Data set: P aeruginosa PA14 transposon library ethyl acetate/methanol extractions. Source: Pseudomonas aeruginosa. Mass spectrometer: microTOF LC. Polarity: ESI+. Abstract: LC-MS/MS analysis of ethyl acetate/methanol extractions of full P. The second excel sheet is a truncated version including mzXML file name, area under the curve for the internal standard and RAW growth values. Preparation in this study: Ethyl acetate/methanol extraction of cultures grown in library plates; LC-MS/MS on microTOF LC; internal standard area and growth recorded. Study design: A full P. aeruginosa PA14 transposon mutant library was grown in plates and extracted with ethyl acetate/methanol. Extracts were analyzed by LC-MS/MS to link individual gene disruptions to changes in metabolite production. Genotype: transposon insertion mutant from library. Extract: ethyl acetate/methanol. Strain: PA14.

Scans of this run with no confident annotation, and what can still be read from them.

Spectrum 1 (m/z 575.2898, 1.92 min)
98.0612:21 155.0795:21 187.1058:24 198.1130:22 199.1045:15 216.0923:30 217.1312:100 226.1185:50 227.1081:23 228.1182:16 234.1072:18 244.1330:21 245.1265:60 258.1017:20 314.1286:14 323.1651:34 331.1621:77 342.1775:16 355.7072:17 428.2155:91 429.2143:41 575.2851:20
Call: Tentatively NC(=O)CCC(NC(=O)C1CCCN1C(=O)C1CCCN1C(=O)C(N)Cc1ccccc1)C(=O)NC(CO)C(=O)O or a related isomer (C27H38N6O8, [M+H]+). This scan alone may not settle the call.
Chance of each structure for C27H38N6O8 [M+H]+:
NC(=O)CCC(NC(=O)C1CCCN1C(=O)C1CCCN1C(=O)C(N)Cc1ccccc1)C(=O)NC(CO)C(=O)O (0.53)
something else (0.47)
Peaks:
575.2851 C27H39N6O8+ (precursor)
429.2143 C22H29N4O5+ loss of C5H10N2O3
244.1330 C15H18NO2+
234.1072 C8H16N3O5+
228.1182 C6H18N3O6+
226.1185 C10H16N3O3+
199.1045 C4H15N4O5+
198.1130 C10H16NO3+
98.0612 C5H8NO+

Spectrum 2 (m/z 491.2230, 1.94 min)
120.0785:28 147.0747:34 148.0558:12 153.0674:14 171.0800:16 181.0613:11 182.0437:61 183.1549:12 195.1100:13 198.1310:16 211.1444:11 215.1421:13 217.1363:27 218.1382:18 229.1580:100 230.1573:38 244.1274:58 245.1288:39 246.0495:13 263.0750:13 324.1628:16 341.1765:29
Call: Ion C20H35N4O8S+, likely [M+H]+ of C20H34N4O8S; structure open. This scan alone may not settle the call.
Peaks:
246.0495 C11H8N3O4+
245.1288 C14H17N2O2+
244.1274 C10H18N3O4+
230.1573 C12H24NOS+
229.1580 C16H21O+
218.1382 C10H20NO4+
217.1363 C10H21N2OS+
215.1421 C15H19O+
211.1444 C11H19N2O2+
198.1310 C11H20NS+
182.0437 C8H8NO4+
181.0613 C8H9N2O3+
171.0800 C12H11O+
147.0747 C5H11N2O3+

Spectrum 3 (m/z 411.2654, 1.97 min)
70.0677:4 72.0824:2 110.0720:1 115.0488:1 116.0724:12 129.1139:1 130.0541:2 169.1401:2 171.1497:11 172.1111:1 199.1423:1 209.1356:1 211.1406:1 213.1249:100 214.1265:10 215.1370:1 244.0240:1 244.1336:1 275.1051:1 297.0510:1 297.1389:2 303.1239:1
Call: Likely CC(C)C(N)C(=O)NC(C(=O)N1CCCC1C(=O)N1CCCC1C(=O)O)C(C)C or a close isomer (C20H34N4O5, [M+H]+). Likely class: Polypeptides.
Chance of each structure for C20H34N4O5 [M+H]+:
CC(C)C(N)C(=O)NC(C(=O)N1CCCC1C(=O)N1CCCC1C(=O)O)C(C)C (0.76)
something else (0.24)
Peaks:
171.1497 C9H19N2O+
116.0724 C5H10NO2+

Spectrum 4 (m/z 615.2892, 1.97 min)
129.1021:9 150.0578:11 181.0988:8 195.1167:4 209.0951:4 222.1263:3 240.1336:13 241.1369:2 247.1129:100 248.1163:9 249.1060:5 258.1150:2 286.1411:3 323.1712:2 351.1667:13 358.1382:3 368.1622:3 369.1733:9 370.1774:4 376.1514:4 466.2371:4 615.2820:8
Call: Ion C26H43N6O9S+, likely [M+H]+ of C26H42N6O9S; structure open. This scan alone may not settle the call.
Chance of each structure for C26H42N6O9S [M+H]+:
CSCCC(NC(=O)C1CCCN1C(=O)C(CCC(=O)O)NC(=O)C(CCCCN)NC(=O)C1CCC(=O)N1)C(=O)O (in silico) (0.19)
something else (0.81)
Peaks:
615.2820 C26H43N6O9S+ (precursor)
240.1336 C11H18N3O3+
150.0578 C5H12NO2S+
129.1021 C6H13N2O+

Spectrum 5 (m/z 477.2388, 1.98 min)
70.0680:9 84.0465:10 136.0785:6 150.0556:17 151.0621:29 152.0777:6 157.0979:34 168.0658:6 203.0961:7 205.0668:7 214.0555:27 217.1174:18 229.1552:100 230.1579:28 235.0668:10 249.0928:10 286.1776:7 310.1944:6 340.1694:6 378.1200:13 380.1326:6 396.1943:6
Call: Ion C20H37N4O7S+, likely [M+H]+ of C20H36N4O7S; structure open. This scan alone may not settle the call.
Chance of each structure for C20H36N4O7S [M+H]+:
CCC(C)C(NC(=O)C1CCCN1C(=O)C(CCS(C)=O)NC(=O)C(N)C(C)O)C(=O)O (in silico) (0.07)
CC(C)CC(NC(=O)C1CCCN1C(=O)C(CCS(C)=O)NC(=O)C(N)C(C)O)C(=O)O (in silico) (0.03)
something else (0.90)
Peaks:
396.1943 C19H30N3O4S+ loss of CH7NO3
229.1552 C11H21N2O3+
217.1174 C9H17N2O4+
203.0961 C7H15N4OS+
168.0658 C8H10NO3+
157.0979 C7H13N2O2+
151.0621 C6H7N4O+
150.0556 C8H8NO2+
136.0785 C5H14NOS+

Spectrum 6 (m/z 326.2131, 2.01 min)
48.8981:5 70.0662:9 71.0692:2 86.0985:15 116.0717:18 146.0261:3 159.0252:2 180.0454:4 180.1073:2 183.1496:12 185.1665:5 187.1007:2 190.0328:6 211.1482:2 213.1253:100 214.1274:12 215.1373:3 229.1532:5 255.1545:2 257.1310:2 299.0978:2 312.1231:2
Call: Tentatively Ile-Pro-Pro, CCC(C)C(N)C(=O)N1CCCC1C(=O)N1CCCC1C(=O)O or a related isomer (C16H27N3O4, [M+H]+). Likely class: Polypeptides.
Chance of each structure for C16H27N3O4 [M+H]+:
Ile-Pro-Pro, CCC(C)C(N)C(=O)N1CCCC1C(=O)N1CCCC1C(=O)O (0.32)
Leu-Pro-Pro, CC(C)CC(N)C(=O)N1CCCC1C(=O)N1CCCC1C(=O)O (0.26)
something else (0.42)
Peaks:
229.1532 C11H21N2O3+ loss of C5H7NO
185.1665 C10H21N2O+ loss of C6H7NO3
183.1496 C10H19N2O+ loss of C6H9NO3
116.0717 C5H10NO2+
70.0662 C4H8N+

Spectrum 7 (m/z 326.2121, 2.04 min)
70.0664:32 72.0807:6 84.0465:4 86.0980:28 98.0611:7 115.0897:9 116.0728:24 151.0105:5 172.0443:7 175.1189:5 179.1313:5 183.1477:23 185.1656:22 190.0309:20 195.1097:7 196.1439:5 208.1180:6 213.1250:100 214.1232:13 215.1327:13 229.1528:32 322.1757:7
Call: Tentative composition C16H28N3O4+. This scan alone may not settle the call.
Chance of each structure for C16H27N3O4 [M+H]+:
Ile-Pro-Pro, CCC(C)C(N)C(=O)N1CCCC1C(=O)N1CCCC1C(=O)O (0.22)
Leu-Pro-Pro, CC(C)CC(N)C(=O)N1CCCC1C(=O)N1CCCC1C(=O)O (0.21)
something else (0.57)
Peaks:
229.1528 C11H21N2O3+ loss of C5H7NO
214.1232 C14H16NO+ loss of C2H12N2O3
196.1439 C10H18N3O+ loss of C6H10O3
185.1656 C10H21N2O+ loss of C6H7NO3
183.1477 C10H19N2O+ loss of C6H9NO3
98.0611 C5H8NO+
86.0980 C5H12N+
72.0807 C4H10N+
70.0664 C4H8N+

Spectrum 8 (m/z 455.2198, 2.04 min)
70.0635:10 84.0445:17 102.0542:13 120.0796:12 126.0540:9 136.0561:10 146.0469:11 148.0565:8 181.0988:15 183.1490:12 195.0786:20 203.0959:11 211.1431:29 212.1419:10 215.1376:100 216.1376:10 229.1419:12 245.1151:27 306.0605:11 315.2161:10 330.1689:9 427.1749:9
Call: Ion C20H31N4O8+, likely [M+H]+ of C20H30N4O8; structure open. This scan alone may not settle the call.
Chance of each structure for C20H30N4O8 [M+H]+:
CC(C)C(NC(=O)C1CCCN1C(=O)C(CCC(=O)O)NC(=O)C1CCC(=O)N1)C(=O)O (in silico) (0.13)
something else (0.87)
Peaks:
229.1419 C12H21O4+
216.1376 C14H18NO+
215.1376 C10H19N2O3+
212.1419 C15H18N+
211.1431 C11H19N2O2+
183.1490 C10H19N2O+
181.0988 C9H13N2O2+
126.0540 C6H8NO2+
120.0796 C8H10N+
102.0542 C4H8NO2+
84.0445 C4H6NO+
70.0635 C4H8N+

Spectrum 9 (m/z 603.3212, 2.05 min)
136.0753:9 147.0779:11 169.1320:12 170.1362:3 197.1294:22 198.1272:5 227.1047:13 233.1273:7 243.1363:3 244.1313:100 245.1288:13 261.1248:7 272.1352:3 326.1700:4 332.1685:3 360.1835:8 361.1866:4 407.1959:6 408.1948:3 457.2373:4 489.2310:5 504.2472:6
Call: Likely CC(C)C(N)C(=O)N1CCCC1C(=O)NC(Cc1ccc(O)cc1)C(=O)N1CCCC1C(=O)NC(CCC(N)=O)C(=O)O or a close isomer (C29H42N6O8, [M+H]+). Likely class: Polypeptides. This scan alone may not settle the call.
Chance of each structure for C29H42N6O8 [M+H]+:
CC(C)C(N)C(=O)N1CCCC1C(=O)NC(Cc1ccc(O)cc1)C(=O)N1CCCC1C(=O)NC(CCC(N)=O)C(=O)O (0.73)
something else (0.27)
Peaks:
504.2472 C24H34N5O7+ loss of C5H9NO
489.2310 C24H33N4O7+ loss of C5H10N2O
245.1288 C14H17N2O2+
233.1273 C13H17N2O2+
198.1272 C14H16N+
197.1294 C10H17N2O2+
147.0779 C5H11N2O3+
136.0753 C8H10NO+

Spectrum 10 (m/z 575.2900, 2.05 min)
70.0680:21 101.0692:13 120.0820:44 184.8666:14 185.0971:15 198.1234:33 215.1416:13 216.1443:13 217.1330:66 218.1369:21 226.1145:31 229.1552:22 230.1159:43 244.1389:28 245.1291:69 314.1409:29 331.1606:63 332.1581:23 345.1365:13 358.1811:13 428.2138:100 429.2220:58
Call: Tentatively NC(=O)CCC(NC(=O)C1CCCN1C(=O)C1CCCN1C(=O)C(N)Cc1ccccc1)C(=O)NC(CO)C(=O)O or a related isomer (C27H38N6O8, [M+H]+). Likely class: Polypeptides. This scan alone may not settle the call.
Chance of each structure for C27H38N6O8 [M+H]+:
NC(=O)CCC(NC(=O)C1CCCN1C(=O)C1CCCN1C(=O)C(N)Cc1ccccc1)C(=O)NC(CO)C(=O)O (0.67)
something else (0.33)
Peaks:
358.1811 C24H24NO2+
245.1291 C14H17N2O2+
244.1389 C9H18N5O3+
229.1552 C11H21N2O3+
226.1145 C5H16N5O5+
217.1330 C13H17N2O+
216.1443 C8H18N5O2+
198.1234 C9H16N3O2+
120.0820 C8H10N+

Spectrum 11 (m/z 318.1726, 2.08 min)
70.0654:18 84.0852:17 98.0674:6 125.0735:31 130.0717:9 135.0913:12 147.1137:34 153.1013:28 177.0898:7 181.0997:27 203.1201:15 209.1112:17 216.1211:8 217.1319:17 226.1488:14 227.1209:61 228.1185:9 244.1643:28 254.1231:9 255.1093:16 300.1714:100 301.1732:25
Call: Tentative composition C18H24NO4+. This scan alone may not settle the call. Much of the strong signal is not assigned to this ion.

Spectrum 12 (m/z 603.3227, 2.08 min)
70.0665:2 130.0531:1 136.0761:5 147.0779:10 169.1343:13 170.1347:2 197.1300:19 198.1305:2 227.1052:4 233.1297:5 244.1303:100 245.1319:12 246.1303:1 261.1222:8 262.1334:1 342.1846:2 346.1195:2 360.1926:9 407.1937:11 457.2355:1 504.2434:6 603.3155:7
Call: Likely CC(C)C(N)C(=O)N1CCCC1C(=O)NC(Cc1ccc(O)cc1)C(=O)N1CCCC1C(=O)NC(CCC(N)=O)C(=O)O or a close isomer (C29H42N6O8, [M+H]+). Likely class: Polypeptides.
Chance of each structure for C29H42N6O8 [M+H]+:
CC(C)C(N)C(=O)N1CCCC1C(=O)NC(Cc1ccc(O)cc1)C(=O)N1CCCC1C(=O)NC(CCC(N)=O)C(=O)O (0.78)
something else (0.22)
Peaks:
603.3155 C29H43N6O8+ (precursor)
504.2434 C24H34N5O7+ loss of C5H9NO
197.1300 C10H17N2O2+
169.1343 C9H17N2O+
147.0779 C5H11N2O3+
136.0761 C8H10NO+

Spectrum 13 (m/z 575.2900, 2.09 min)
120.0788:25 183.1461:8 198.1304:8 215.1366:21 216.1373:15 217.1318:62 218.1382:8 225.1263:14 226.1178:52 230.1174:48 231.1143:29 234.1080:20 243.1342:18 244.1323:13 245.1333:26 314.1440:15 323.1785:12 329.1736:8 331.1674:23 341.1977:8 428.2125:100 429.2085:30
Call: Tentatively NC(=O)CCC(NC(=O)C1CCCN1C(=O)C1CCCN1C(=O)C(N)Cc1ccccc1)C(=O)NC(CO)C(=O)O or a related isomer (C27H38N6O8, [M+H]+). Likely class: Polypeptides. This scan alone may not settle the call.
Chance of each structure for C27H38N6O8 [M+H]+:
NC(=O)CCC(NC(=O)C1CCCN1C(=O)C1CCCN1C(=O)C(N)Cc1ccccc1)C(=O)NC(CO)C(=O)O (0.67)
something else (0.33)
Peaks:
314.1440 C12H20N5O5+
244.1323 C15H18NO2+
234.1080 C8H16N3O5+
230.1174 C14H16NO2+
226.1178 C10H16N3O3+
225.1263 C16H17O+
216.1373 C14H18NO+

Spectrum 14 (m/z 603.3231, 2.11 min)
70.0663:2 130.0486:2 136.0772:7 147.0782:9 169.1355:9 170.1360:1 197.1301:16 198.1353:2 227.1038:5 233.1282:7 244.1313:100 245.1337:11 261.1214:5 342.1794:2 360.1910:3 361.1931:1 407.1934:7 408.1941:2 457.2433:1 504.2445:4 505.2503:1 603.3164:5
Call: Likely CC(C)C(N)C(=O)N1CCCC1C(=O)NC(Cc1ccc(O)cc1)C(=O)N1CCCC1C(=O)NC(CCC(N)=O)C(=O)O or a close isomer (C29H42N6O8, [M+H]+). Likely class: Polypeptides.
Chance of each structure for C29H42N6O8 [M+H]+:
CC(C)C(N)C(=O)N1CCCC1C(=O)NC(Cc1ccc(O)cc1)C(=O)N1CCCC1C(=O)NC(CCC(N)=O)C(=O)O (0.78)
something else (0.22)
Peaks:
603.3164 C29H43N6O8+ (precursor)
504.2445 C24H34N5O7+ loss of C5H9NO
233.1282 C13H17N2O2+
169.1355 C9H17N2O+
147.0782 C5H11N2O3+
136.0772 C8H10NO+

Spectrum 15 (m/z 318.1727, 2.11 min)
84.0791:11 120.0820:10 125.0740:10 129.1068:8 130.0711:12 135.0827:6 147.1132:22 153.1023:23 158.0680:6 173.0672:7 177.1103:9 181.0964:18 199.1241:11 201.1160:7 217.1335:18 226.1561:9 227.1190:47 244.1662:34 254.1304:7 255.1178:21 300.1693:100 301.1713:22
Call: Tentative composition C18H24NO4+. This scan alone may not settle the call. Much of the strong signal is not assigned to this ion.

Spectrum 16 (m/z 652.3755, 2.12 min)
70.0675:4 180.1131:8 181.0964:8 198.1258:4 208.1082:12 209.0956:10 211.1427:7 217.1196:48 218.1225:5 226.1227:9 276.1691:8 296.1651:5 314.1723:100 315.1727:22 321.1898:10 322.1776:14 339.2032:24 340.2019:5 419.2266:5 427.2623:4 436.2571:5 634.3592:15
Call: Ion C30H50N7O9+, likely [M+H]+ of C30H49N7O9; structure open. Likely class: Polypeptides.
Chance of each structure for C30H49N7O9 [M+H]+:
CC(C)CC(NC(=O)C1CCCN1C(=O)C(N)CCC(N)=O)C(=O)N1CCCC1C(=O)N1CCCC1C(=O)NC(C(=O)O)C(C)O (in silico) (0.13)
something else (0.87)
Peaks:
634.3592 C30H48N7O8+ loss of H2O
226.1227 C15H16NO+
209.0956 C15H13O+
208.1082 C10H14N3O2+
181.0964 C9H13N2O2+
180.1131 C9H14N3O+

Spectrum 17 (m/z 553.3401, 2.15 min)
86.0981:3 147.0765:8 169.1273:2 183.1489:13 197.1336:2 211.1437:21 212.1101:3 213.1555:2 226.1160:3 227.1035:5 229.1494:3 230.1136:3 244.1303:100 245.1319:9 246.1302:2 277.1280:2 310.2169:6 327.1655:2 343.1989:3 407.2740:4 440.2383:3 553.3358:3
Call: Tentatively CC(C)CC(N)C(=O)N1CCCC1C(=O)NC(C(=O)N1CCCC1C(=O)NC(CCC(N)=O)C(=O)O)C(C)C or a related isomer (C26H44N6O7, [M+H]+).
Chance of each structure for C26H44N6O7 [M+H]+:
CC(C)CC(N)C(=O)N1CCCC1C(=O)NC(C(=O)N1CCCC1C(=O)NC(CCC(N)=O)C(=O)O)C(C)C (0.52)
CCC(C)C(N)C(=O)N1CCCC1C(=O)NC(C(=O)N1CCCC1C(=O)NC(CCC(N)=O)C(=O)O)C(C)C (in silico) (0.07)
something else (0.41)
Peaks:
553.3358 C26H45N6O7+ (precursor)
310.2169 C21H28NO+
211.1437 C11H19N2O2+
183.1489 C10H19N2O+
147.0765 C5H11N2O3+

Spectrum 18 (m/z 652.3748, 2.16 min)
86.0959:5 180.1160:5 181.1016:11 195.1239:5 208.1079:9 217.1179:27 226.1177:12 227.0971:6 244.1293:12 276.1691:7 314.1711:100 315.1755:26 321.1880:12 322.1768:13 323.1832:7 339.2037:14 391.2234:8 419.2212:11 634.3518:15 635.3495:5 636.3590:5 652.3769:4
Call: Ion C30H50N7O9+, likely [M+H]+ of C30H49N7O9; structure open.
Chance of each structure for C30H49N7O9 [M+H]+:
CC(C)CC(NC(=O)C1CCCN1C(=O)C(N)CCC(N)=O)C(=O)N1CCCC1C(=O)N1CCCC1C(=O)NC(C(=O)O)C(C)O (in silico) (0.13)
something else (0.87)
Peaks:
634.3518 C30H48N7O8+ loss of H2O
391.2234 C21H31N2O5+
227.0971 C5H15N4O6+
226.1177 C10H16N3O3+
208.1079 C10H14N3O2+
181.1016 C14H13+
86.0959 C5H12N+

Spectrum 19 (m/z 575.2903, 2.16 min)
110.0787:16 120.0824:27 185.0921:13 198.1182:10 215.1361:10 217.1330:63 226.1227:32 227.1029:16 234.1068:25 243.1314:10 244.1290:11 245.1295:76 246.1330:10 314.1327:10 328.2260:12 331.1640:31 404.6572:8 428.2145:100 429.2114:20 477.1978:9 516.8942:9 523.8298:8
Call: Tentatively NC(=O)CCC(NC(=O)C1CCCN1C(=O)C1CCCN1C(=O)C(N)Cc1ccccc1)C(=O)NC(CO)C(=O)O or a related isomer (C27H38N6O8, [M+H]+). Likely class: Polypeptides. This scan alone may not settle the call.
Chance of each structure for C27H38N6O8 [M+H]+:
NC(=O)CCC(NC(=O)C1CCCN1C(=O)C1CCCN1C(=O)C(N)Cc1ccccc1)C(=O)NC(CO)C(=O)O (0.62)
something else (0.38)
Peaks:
477.1978 C22H29N4O8+ loss of C5H10N2
245.1295 C14H17N2O2+
244.1290 C10H18N3O4+
234.1068 C8H16N3O5+
226.1227 C15H16NO+
217.1330 C13H17N2O+
185.0921 C8H13N2O3+
120.0824 C8H10N+

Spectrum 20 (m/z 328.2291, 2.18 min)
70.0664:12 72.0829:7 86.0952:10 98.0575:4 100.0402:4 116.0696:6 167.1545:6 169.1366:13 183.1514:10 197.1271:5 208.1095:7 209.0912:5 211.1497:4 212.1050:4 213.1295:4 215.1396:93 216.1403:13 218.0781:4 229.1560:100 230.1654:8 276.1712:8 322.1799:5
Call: Tentative composition C21H30NO2+. This spectrum alone may not be enough to confirm it.
Chance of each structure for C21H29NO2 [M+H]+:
1-hydroxy-3-methyl-2-[(E)-undec-2-enyl]quinolin-4-one, CCCCCCCCC=CCc1c(C)c(=O)c2ccccc2n1O (0.06)
CCCCCCC=CCCCCc1cc(O)c2ccccc2[n+]1[O-] (in silico) (0.06)
something else (0.88)
Peaks:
229.1560 C16H21O+ loss of C5H9NO
211.1497 C16H19+ loss of C5H11NO2
116.0696 C5H10NO2+
86.0952 C5H12N+
70.0664 C4H8N+

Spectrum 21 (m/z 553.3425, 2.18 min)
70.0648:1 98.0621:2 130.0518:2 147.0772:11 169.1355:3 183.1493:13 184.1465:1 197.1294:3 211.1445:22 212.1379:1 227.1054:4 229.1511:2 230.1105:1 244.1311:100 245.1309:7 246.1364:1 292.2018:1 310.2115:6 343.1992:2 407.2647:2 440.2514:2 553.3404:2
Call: Tentatively CC(C)CC(N)C(=O)N1CCCC1C(=O)NC(C(=O)N1CCCC1C(=O)NC(CCC(N)=O)C(=O)O)C(C)C or a related isomer (C26H44N6O7, [M+H]+).
Chance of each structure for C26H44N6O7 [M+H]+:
CC(C)CC(N)C(=O)N1CCCC1C(=O)NC(C(=O)N1CCCC1C(=O)NC(CCC(N)=O)C(=O)O)C(C)C (0.54)
CCC(C)C(N)C(=O)N1CCCC1C(=O)NC(C(=O)N1CCCC1C(=O)NC(CCC(N)=O)C(=O)O)C(C)C (in silico) (0.07)
something else (0.39)
Peaks:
553.3404 C26H45N6O7+ (precursor)
211.1445 C11H19N2O2+
183.1493 C10H19N2O+
147.0772 C5H11N2O3+

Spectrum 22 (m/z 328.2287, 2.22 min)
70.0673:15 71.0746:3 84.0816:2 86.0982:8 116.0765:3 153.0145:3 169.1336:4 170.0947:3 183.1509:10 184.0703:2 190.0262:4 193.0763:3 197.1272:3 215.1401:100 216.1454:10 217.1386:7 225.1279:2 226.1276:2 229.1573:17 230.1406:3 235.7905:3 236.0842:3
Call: Tentative composition C21H30NO2+. This spectrum alone may not be enough to confirm it. Much of the strong signal is not assigned to this ion.
